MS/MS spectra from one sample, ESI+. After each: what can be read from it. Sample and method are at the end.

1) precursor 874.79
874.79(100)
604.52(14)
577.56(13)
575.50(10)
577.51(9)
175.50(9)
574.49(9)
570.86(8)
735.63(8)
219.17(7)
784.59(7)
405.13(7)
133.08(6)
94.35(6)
Best ion formula, uncertain: C55H104NO6+. The call may need more than this one scan. Elutes at 11.1 min.

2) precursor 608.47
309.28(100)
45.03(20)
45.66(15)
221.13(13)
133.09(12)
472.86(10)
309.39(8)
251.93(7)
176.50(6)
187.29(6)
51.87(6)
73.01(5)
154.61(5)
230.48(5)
Best ion formula, uncertain: C32H66NO9+. The call may need more than this one scan. (p = 0.59). Elutes at 3.1 min.
Possible structures for C32H62O9 [M+NH4]+ (probability): 0.10 CCCCCCCCC=CCCCCCCCC(=O)OCCOCCOCCOCCOCCOCCOCCO (in silico) | 0.90 not listed

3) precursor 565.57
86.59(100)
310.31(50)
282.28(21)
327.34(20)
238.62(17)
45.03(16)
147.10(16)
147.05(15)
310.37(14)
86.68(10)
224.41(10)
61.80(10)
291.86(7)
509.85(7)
Best ion formula, uncertain: C36H73N2O2+. The call may need more than this one scan. Elutes at 9.7 min.

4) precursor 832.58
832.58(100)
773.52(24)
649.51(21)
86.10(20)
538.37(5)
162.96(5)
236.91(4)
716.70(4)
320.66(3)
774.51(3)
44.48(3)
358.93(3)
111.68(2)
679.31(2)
Best ion formula, uncertain: C48H83NO8P+. The call may need more than this one scan. Elutes at 5.5 min.

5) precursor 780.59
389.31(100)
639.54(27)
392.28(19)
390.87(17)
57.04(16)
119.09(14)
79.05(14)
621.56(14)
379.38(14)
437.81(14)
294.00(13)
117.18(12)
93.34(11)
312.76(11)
Best ion formula, uncertain: C45H83NO7P+. The call may need more than this one scan. Elutes at 6.7 min.

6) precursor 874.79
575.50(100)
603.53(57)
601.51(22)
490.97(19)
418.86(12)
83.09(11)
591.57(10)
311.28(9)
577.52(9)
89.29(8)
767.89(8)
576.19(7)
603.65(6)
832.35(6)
Best ion formula, uncertain: C55H104NO6+. The call may need more than this one scan. (p = 0.51). Elutes at 10.6 min.

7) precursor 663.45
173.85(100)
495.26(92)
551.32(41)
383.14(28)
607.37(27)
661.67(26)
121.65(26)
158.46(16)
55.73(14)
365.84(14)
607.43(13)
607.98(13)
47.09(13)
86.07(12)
Best ion formula, uncertain: C42H64O4P+. The call may need more than this one scan. Elutes at 11.6 min.

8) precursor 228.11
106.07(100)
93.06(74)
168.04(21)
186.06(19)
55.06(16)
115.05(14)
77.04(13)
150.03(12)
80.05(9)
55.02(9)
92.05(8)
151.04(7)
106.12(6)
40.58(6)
Best ion formula, uncertain: C11H18NO2S+. The call may need more than this one scan. Elutes at 12.2 min.

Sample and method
Sample metadata: run type: pooled QC; method: Q-TOF, positive mode, MS/MS
Dataset: Metabolomics Workbench ST000339 - GNPS - Metabolites in peritoneal macrophages and bone marrow derived macrophages
Keywords: Metabolomics Workbench, ST000339
Accession: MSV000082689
